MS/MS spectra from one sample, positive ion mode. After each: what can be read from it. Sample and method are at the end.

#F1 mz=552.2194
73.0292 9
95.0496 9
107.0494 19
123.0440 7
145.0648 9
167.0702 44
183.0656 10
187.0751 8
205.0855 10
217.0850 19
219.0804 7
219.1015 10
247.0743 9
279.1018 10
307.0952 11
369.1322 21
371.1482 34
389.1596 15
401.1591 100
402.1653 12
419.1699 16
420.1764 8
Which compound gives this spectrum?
By mass alone: 123.0440 C7H7O2+, 107.0494 C7H7O+, 95.0496 C6H7O+. No formula scored well. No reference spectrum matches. CE 27.5.

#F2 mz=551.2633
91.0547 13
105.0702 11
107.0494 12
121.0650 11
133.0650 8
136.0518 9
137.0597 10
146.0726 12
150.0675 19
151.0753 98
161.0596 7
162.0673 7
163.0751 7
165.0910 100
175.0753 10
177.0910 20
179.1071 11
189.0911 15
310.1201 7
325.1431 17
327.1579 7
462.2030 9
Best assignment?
Tentative composition C32H39O8+. Confidence 0.78. CE 27.5.
Peak formulas, by exact mass: 91.0547 = C7H7+; 105.0702 = C8H9+; 107.0494 = C7H7O+; 121.0650 = C8H9O+; 133.0650 = C9H9O+; 137.0597 = C8H9O2+; 146.0726 = C10H10O+•; 150.0675 = C9H10O2+•; 151.0753 = C9H11O2+; 161.0596 = C10H9O2+; 163.0751 = C10H11O2+; 165.0910 = C10H13O2+; 175.0753 = C11H11O2+; 177.0910 = C11H13O2+; 179.1071 = C11H15O2+; 189.0911 = C12H13O2+; 325.1431 = C20H21O4+

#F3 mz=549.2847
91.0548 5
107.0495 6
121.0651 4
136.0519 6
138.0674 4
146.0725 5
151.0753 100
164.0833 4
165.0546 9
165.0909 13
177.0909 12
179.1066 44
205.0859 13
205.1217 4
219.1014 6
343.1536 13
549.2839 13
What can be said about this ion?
Tentative formulas, best first: C33H41O7+ (94% of fragment height). If C33H41O7+: fragment formulas: 343.1536 C20H23O5+, 219.1014 C13H15O3+, 205.0859 C12H13O3+, 179.1066 C11H15O2+, 177.0909 C11H13O2+, 165.0909 C10H13O2+, 165.0546 C9H9O3+, 151.0753 C9H11O2+, 107.0495 C7H7O+, 91.0548 C7H7+. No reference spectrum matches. CE 27.5.

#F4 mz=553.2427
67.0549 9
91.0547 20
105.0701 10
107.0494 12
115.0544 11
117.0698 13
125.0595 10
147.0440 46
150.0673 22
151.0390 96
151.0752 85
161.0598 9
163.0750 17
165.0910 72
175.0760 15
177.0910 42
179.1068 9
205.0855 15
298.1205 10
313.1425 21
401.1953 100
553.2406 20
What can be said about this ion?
Tentative composition C31H37O9+. Confidence 0.89. CE 27.5.
Peak formulas, by exact mass: 67.0549 = C5H7+; 91.0547 = C7H7+; 105.0701 = C8H9+; 107.0494 = C7H7O+; 115.0544 = C9H7+; 117.0698 = C9H9+; 125.0595 = C7H9O2+; 147.0440 = C9H7O2+; 150.0673 = C9H10O2+•; 151.0390 = C8H7O3+; 151.0752 = C9H11O2+; 161.0598 = C10H9O2+; 163.0750 = C10H11O2+; 165.0910 = C10H13O2+; 175.0760 = C11H11O2+; 177.0910 = C11H13O2+; 179.1068 = C11H15O2+; 205.0855 = C12H13O3+; 298.1205 = C18H18O4+•; 401.1953 = C23H29O6+ loss of C8H8O3; 553.2406 = C31H37O9+ precursor

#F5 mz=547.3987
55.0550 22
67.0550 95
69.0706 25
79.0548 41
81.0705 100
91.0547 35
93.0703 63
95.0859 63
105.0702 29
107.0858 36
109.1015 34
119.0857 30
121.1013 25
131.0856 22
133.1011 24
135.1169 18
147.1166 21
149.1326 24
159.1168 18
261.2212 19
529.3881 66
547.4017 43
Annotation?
Tentative composition C33H55O6+. Confidence 0.81. CE 27.5.
Peak formulas, by exact mass: 55.0550 = C4H7+; 67.0550 = C5H7+; 69.0706 = C5H9+; 79.0548 = C6H7+; 81.0705 = C6H9+; 91.0547 = C7H7+; 93.0703 = C7H9+; 95.0859 = C7H11+; 105.0702 = C8H9+; 107.0858 = C8H11+; 109.1015 = C8H13+; 119.0857 = C9H11+; 121.1013 = C9H13+; 131.0856 = C10H11+; 133.1011 = C10H13+; 135.1169 = C10H15+; 147.1166 = C11H15+; 149.1326 = C11H17+; 159.1168 = C12H15+; 261.2212 = C18H29O+; 529.3881 = C33H53O5+ loss of H2O; 547.4017 = C33H55O6+ precursor

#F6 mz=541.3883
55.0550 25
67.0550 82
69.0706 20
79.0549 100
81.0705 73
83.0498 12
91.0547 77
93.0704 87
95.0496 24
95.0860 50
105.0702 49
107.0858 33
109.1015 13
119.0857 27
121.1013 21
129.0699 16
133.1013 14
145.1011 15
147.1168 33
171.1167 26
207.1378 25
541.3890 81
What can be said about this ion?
Tentative composition C34H53O5+. CE 27.5.
Peak formulas, by exact mass: 55.0550 = C4H7+; 67.0550 = C5H7+; 69.0706 = C5H9+; 79.0549 = C6H7+; 81.0705 = C6H9+; 83.0498 = C5H7O+; 91.0547 = C7H7+; 93.0704 = C7H9+; 95.0496 = C6H7O+; 95.0860 = C7H11+; 105.0702 = C8H9+; 107.0858 = C8H11+; 109.1015 = C8H13+; 119.0857 = C9H11+; 121.1013 = C9H13+; 129.0699 = C10H9+; 133.1013 = C10H13+; 145.1011 = C11H13+; 147.1168 = C11H15+; 171.1167 = C13H15+; 207.1378 = C13H19O2+; 541.3890 = C34H53O5+ precursor

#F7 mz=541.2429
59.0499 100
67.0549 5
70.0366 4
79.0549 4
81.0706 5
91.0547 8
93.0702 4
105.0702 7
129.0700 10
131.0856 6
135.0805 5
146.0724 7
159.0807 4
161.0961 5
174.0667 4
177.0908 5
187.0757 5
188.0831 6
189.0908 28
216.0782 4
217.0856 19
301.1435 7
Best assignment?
Tentative composition C30H37O9+. Confidence 0.64. CE 27.5.
Peak formulas, by exact mass: 59.0499 = C3H7O+; 67.0549 = C5H7+; 81.0706 = C6H9+; 91.0547 = C7H7+; 105.0702 = C8H9+; 129.0700 = C10H9+; 131.0856 = C10H11+; 135.0805 = C9H11O+; 161.0961 = C11H13O+; 177.0908 = C11H13O2+; 187.0757 = C12H11O2+; 189.0908 = C12H13O2+; 217.0856 = C13H13O3+; 301.1435 = C18H21O4+

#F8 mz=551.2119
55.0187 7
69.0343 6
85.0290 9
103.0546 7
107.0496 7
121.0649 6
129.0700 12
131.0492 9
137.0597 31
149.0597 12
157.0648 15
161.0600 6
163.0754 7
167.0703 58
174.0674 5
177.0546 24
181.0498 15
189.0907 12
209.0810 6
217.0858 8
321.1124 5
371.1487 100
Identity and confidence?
Likely formula C27H34O12 ([M+H]+, ion C27H35O12+). Confidence 0.83. CE 27.5.
Peak formulas, by exact mass: 55.0187 = C3H3O+; 69.0343 = C4H5O+; 85.0290 = C4H5O2+; 103.0546 = C8H7+; 107.0496 = C7H7O+; 121.0649 = C8H9O+; 129.0700 = C10H9+; 131.0492 = C9H7O+; 137.0597 = C8H9O2+; 149.0597 = C9H9O2+; 157.0648 = C11H9O+; 161.0600 = C10H9O2+; 163.0754 = C10H11O2+; 167.0703 = C9H11O3+; 177.0546 = C10H9O3+; 181.0498 = C9H9O4+; 189.0907 = C12H13O2+; 209.0810 = C11H13O4+; 217.0858 = C13H13O3+; 371.1487 = C21H23O6+ loss of C6H12O6
Possible structures for C27H34O12 [M+H]+ (probability): 0.06 COc1cc(CC2COC(=O)C2Cc2cc(OC)c(O)c(OC)c2)ccc1OC1OC(CO)C(O)C(O)C1O (in silico); 0.04 COc1cc(CC2COC(=O)C2Cc2cc(OC)c(OC3OC(CO)C(O)C(O)C3O)c(OC)c2)ccc1O (in silico); 0.90 none of these

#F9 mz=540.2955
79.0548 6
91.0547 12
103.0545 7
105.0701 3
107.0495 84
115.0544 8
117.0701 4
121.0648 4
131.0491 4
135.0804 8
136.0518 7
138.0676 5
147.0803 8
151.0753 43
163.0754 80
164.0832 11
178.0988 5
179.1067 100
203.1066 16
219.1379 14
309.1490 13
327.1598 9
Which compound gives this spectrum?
Tentative composition C31H42NO7+. Confidence 0.80. CE 27.5.
Peak formulas, by exact mass: 79.0548 = C6H7+; 91.0547 = C7H7+; 103.0545 = C8H7+; 107.0495 = C7H7O+; 115.0544 = C9H7+; 117.0701 = C9H9+; 121.0648 = C8H9O+; 135.0804 = C9H11O+; 147.0803 = C10H11O+; 151.0753 = C9H11O2+; 163.0754 = C10H11O2+; 164.0832 = C10H12O2+•; 179.1067 = C11H15O2+; 203.1066 = C13H15O2+; 219.1379 = C14H19O2+; 309.1490 = C20H21O3+; 327.1598 = C20H23O4+

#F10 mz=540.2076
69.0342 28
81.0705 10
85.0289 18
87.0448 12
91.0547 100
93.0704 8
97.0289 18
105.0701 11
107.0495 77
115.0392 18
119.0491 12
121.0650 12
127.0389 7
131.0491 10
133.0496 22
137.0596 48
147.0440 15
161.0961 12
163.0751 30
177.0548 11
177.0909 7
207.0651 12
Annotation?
Likely formula C25H30O12 ([M+NH4]+, ion C25H34NO12+). Likely class: Benzene and substituted derivatives. Confidence 0.90. CE 27.5.
Peak formulas, by exact mass: 69.0342 = C4H5O+; 81.0705 = C6H9+; 85.0289 = C4H5O2+; 87.0448 = C4H7O2+; 91.0547 = C7H7+; 93.0704 = C7H9+; 97.0289 = C5H5O2+; 105.0701 = C8H9+; 107.0495 = C7H7O+; 115.0392 = C5H7O3+; 119.0491 = C8H7O+; 121.0650 = C8H9O+; 127.0389 = C6H7O3+; 131.0491 = C9H7O+; 133.0496 = C5H9O4+; 137.0596 = C8H9O2+; 147.0440 = C9H7O2+; 161.0961 = C11H13O+; 163.0751 = C10H11O2+; 177.0548 = C10H9O3+; 177.0909 = C11H13O2+; 207.0651 = C11H11O4+

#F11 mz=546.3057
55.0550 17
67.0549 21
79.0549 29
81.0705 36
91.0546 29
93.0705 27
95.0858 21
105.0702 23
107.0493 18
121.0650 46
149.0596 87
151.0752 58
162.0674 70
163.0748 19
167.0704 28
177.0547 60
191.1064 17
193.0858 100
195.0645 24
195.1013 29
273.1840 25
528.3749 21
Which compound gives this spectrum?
Tentative composition C30H44NO8+. Confidence 0.81. CE 27.5.
Peak formulas, by exact mass: 55.0550 = C4H7+; 67.0549 = C5H7+; 79.0549 = C6H7+; 81.0705 = C6H9+; 91.0546 = C7H7+; 93.0705 = C7H9+; 95.0858 = C7H11+; 105.0702 = C8H9+; 107.0493 = C7H7O+; 121.0650 = C8H9O+; 149.0596 = C9H9O2+; 151.0752 = C9H11O2+; 162.0674 = C10H10O2+•; 163.0748 = C10H11O2+; 167.0704 = C9H11O3+; 177.0547 = C10H9O3+; 191.1064 = C12H15O2+; 193.0858 = C11H13O3+; 195.0645 = C10H11O4+; 195.1013 = C11H15O3+

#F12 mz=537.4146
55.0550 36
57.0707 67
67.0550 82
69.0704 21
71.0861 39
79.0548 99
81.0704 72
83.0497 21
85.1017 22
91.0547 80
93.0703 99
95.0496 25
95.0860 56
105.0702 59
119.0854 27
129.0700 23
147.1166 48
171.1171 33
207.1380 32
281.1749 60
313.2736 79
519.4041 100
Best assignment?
Tentative composition C32H57O6+. Confidence 0.78. CE 27.5.
Peak formulas, by exact mass: 55.0550 = C4H7+; 57.0707 = C4H9+; 67.0550 = C5H7+; 69.0704 = C5H9+; 71.0861 = C5H11+; 79.0548 = C6H7+; 81.0704 = C6H9+; 83.0497 = C5H7O+; 85.1017 = C6H13+; 91.0547 = C7H7+; 93.0703 = C7H9+; 95.0496 = C6H7O+; 95.0860 = C7H11+; 105.0702 = C8H9+; 119.0854 = C9H11+; 129.0700 = C10H9+; 147.1166 = C11H15+; 171.1171 = C13H15+; 207.1380 = C13H19O2+; 281.1749 = C16H25O4+; 313.2736 = C19H37O3+; 519.4041 = C32H55O5+ loss of H2O

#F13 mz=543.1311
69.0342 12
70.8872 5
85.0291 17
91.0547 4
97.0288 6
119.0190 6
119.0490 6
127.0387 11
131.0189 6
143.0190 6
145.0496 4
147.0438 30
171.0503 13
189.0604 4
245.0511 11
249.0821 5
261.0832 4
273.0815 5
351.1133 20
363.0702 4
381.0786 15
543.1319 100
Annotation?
Tentative composition C21H28NaO15+. Confidence 0.68. CE 27.5.
Peak formulas, by exact mass: 69.0342 = C4H5O+; 85.0291 = C4H5O2+; 91.0547 = C7H7+; 97.0288 = C5H5O2+; 119.0490 = C8H7O+; 127.0387 = C6H7O3+; 143.0190 = C2H7O7+; 145.0496 = C6H9O4+; 147.0438 = C9H7O2+; 171.0503 = C4H11O7+; 245.0511 = C6H13O10+; 273.0815 = C8H17O10+; 351.1133 = C10H23O13+ loss of C11H5NaO2; 363.0702 = C15H16NaO9+ loss of C6H12O6; 381.0786 = C15H18NaO10+ loss of C6H10O5; 543.1319 = C21H28NaO15+ precursor

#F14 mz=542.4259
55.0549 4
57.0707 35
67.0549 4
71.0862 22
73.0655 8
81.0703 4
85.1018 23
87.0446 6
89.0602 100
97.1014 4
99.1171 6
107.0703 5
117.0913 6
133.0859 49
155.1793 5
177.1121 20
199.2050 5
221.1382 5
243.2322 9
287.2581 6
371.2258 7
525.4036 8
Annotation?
Tentatively CCCCCCCCCCCOCCOCCOCCOCCOCCOCCOCCOCCO or a related isomer (C27H56O9, [M+NH4]+). Likely class: Organooxygen compounds. Confidence 0.59. CE 27.5.
Peak formulas, by exact mass: 55.0549 = C4H7+; 57.0707 = C4H9+; 71.0862 = C5H11+; 73.0655 = C4H9O+; 81.0703 = C6H9+; 85.1018 = C6H13+; 87.0446 = C4H7O2+; 89.0602 = C4H9O2+; 97.1014 = C7H13+; 99.1171 = C7H15+; 107.0703 = C4H11O3+; 117.0913 = C6H13O2+; 133.0859 = C6H13O3+; 155.1793 = C11H23+; 177.1121 = C8H17O4+; 199.2050 = C13H27O+; 221.1382 = C10H21O5+; 243.2322 = C15H31O2+; 287.2581 = C17H35O3+
Possible structures for C27H56O9 [M+NH4]+ (probability): 0.59 CCCCCCCCCCCOCCOCCOCCOCCOCCOCCOCCOCCO; 0.41 none of these

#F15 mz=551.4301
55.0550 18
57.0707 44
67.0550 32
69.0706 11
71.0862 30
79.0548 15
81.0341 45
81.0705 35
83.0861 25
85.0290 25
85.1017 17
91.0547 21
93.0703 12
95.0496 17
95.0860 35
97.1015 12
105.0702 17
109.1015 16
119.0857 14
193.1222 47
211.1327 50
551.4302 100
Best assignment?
Tentative composition C33H59O6+. CE 27.5.
Peak formulas, by exact mass: 55.0550 = C4H7+; 57.0707 = C4H9+; 67.0550 = C5H7+; 69.0706 = C5H9+; 71.0862 = C5H11+; 79.0548 = C6H7+; 81.0341 = C5H5O+; 81.0705 = C6H9+; 83.0861 = C6H11+; 85.0290 = C4H5O2+; 85.1017 = C6H13+; 91.0547 = C7H7+; 93.0703 = C7H9+; 95.0496 = C6H7O+; 95.0860 = C7H11+; 97.1015 = C7H13+; 105.0702 = C8H9+; 109.1015 = C8H13+; 119.0857 = C9H11+; 193.1222 = C12H17O2+; 211.1327 = C12H19O3+; 551.4302 = C33H59O6+ precursor

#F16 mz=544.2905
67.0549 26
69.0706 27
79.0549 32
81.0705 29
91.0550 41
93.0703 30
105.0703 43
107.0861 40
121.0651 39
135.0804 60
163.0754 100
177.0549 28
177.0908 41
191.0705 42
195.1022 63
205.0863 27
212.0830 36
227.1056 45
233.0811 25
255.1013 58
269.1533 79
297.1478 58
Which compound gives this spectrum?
Likely formula C30H38O8 ([M+NH4]+, ion C30H42NO8+). Confidence 0.85. CE 27.5.
Peak formulas, by exact mass: 67.0549 = C5H7+; 69.0706 = C5H9+; 79.0549 = C6H7+; 81.0705 = C6H9+; 91.0550 = C7H7+; 93.0703 = C7H9+; 105.0703 = C8H9+; 107.0861 = C8H11+; 121.0651 = C8H9O+; 135.0804 = C9H11O+; 163.0754 = C10H11O2+; 177.0549 = C10H9O3+; 177.0908 = C11H13O2+; 191.0705 = C11H11O3+; 195.1022 = C11H15O3+; 205.0863 = C12H13O3+; 212.0830 = C14H12O2+•; 233.0811 = C13H13O4+; 255.1013 = C16H15O3+; 269.1533 = C18H21O2+; 297.1478 = C19H21O3+

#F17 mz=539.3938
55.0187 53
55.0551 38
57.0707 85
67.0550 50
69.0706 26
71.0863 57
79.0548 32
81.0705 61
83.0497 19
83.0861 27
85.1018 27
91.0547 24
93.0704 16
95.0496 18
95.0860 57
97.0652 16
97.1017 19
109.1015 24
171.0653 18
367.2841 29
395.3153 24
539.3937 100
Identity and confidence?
By mass alone: 171.0653 C8H11O4+, 109.1015 C8H13+, 97.1017 C7H13+, 97.0652 C6H9O+, 95.0860 C7H11+, 95.0496 C6H7O+, 93.0704 C7H9+, 91.0547 C7H7+, 85.1018 C6H13+, 83.0861 C6H11+, 83.0497 C5H7O+, 81.0705 C6H9+, 79.0548 C6H7+. No formula scored well. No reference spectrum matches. CE 27.5.

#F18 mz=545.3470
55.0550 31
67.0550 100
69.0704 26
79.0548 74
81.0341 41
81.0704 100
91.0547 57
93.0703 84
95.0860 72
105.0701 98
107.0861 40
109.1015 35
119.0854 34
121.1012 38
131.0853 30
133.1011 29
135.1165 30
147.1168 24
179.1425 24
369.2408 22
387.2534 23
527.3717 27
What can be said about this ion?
By mass alone: 147.1168 C11H15+, 135.1165 C10H15+, 133.1011 C10H13+, 131.0853 C10H11+, 121.1012 C9H13+, 119.0854 C9H11+, 109.1015 C8H13+, 107.0861 C8H11+, 105.0701 C8H9+, 95.0860 C7H11+, 93.0703 C7H9+, 91.0547 C7H7+, 81.0704 C6H9+, 81.0341 C5H5O+, 79.0548 C6H7+, 69.0704 C5H9+. No formula scored well. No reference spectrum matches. CE 27.5.

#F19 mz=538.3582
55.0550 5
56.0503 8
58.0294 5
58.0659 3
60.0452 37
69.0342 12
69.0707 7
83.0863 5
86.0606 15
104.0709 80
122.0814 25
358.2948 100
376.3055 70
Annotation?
Tentative composition C26H52NO10+. Confidence 0.51. CE 27.5.
Peak formulas, by exact mass: 55.0550 = C4H7+; 56.0503 = C3H6N+; 58.0294 = C2H4NO+; 60.0452 = C2H6NO+; 69.0342 = C4H5O+; 69.0707 = C5H9+; 83.0863 = C6H11+; 86.0606 = C4H8NO+; 104.0709 = C4H10NO2+; 122.0814 = C4H12NO3+; 358.2948 = C20H40NO4+ loss of C6H12O6; 376.3055 = C20H42NO5+ loss of C6H10O5

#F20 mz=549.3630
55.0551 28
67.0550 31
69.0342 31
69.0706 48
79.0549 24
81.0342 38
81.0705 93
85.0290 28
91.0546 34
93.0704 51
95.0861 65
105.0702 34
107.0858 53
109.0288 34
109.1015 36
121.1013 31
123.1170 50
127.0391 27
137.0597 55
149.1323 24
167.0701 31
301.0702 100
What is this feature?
By mass alone: 149.1323 C11H17+, 127.0391 C6H7O3+, 123.1170 C9H15+, 121.1013 C9H13+, 109.1015 C8H13+, 109.0288 C6H5O2+, 107.0858 C8H11+, 105.0702 C8H9+, 95.0861 C7H11+, 93.0704 C7H9+, 91.0546 C7H7+, 85.0290 C4H5O2+, 81.0705 C6H9+. No formula scored well. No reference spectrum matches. CE 27.5.

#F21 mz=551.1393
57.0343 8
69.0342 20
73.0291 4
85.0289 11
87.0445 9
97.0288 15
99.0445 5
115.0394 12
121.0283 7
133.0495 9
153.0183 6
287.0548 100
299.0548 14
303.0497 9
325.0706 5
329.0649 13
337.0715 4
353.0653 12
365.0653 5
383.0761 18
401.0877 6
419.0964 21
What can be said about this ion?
Tentatively O=c1c(OC2OC(CO)C(O)C2OC2OCC(O)C(O)C2O)c(-c2ccc(O)cc2)oc2cc(O)cc(O)c12 or a related isomer (C25H26O14, [M+H]+). Likely class: Flavonoids. Confidence 0.52. CE 27.5.
Peak formulas, by exact mass: 57.0343 = C3H5O+; 69.0342 = C4H5O+; 73.0291 = C3H5O2+; 85.0289 = C4H5O2+; 87.0445 = C4H7O2+; 97.0288 = C5H5O2+; 99.0445 = C5H7O2+; 115.0394 = C5H7O3+; 121.0283 = C7H5O2+; 133.0495 = C5H9O4+; 153.0183 = C7H5O4+; 287.0548 = C15H11O6+; 299.0548 = C16H11O6+; 303.0497 = C15H11O7+; 325.0706 = C18H13O6+; 329.0649 = C17H13O7+; 337.0715 = C19H13O6+; 353.0653 = C19H13O7+ loss of C6H14O7; 383.0761 = C20H15O8+ loss of C5H12O6; 401.0877 = C20H17O9+ loss of C5H10O5; 419.0964 = C20H19O10+ loss of C5H8O4
Possible structures for C25H26O14 [M+H]+ (probability): 0.15 O=c1c(OC2OC(CO)C(O)C2OC2OCC(O)C(O)C2O)c(-c2ccc(O)cc2)oc2cc(O)cc(O)c12; 0.04 O=c1c(OC2OCC(O)C(O)C2OC2OCC(O)C(O)C2O)c(-c2ccc(O)cc2)oc2cc(O)cc(O)c12; 0.81 none of these

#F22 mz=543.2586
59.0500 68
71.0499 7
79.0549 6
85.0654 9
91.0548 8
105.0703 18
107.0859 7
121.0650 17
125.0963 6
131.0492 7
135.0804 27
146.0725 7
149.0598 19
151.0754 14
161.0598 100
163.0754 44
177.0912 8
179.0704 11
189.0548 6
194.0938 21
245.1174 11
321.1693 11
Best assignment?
Tentative composition C30H39O9+. Confidence 0.76. CE 27.5.
Peak formulas, by exact mass: 59.0500 = C3H7O+; 71.0499 = C4H7O+; 79.0549 = C6H7+; 85.0654 = C5H9O+; 91.0548 = C7H7+; 105.0703 = C8H9+; 107.0859 = C8H11+; 121.0650 = C8H9O+; 125.0963 = C8H13O+; 131.0492 = C9H7O+; 135.0804 = C9H11O+; 149.0598 = C9H9O2+; 151.0754 = C9H11O2+; 161.0598 = C10H9O2+; 163.0754 = C10H11O2+; 177.0912 = C11H13O2+; 179.0704 = C10H11O3+; 189.0548 = C11H9O3+; 194.0938 = C11H14O3+•; 245.1174 = C15H17O3+; 321.1693 = C18H25O5+

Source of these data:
Species named by the depositors: Cinnamomum camphora
Mass spectrometer: Q Exactive
Dataset: Reference metabolome of Cinnamomum camphora, several tissues, redundant spectra removed
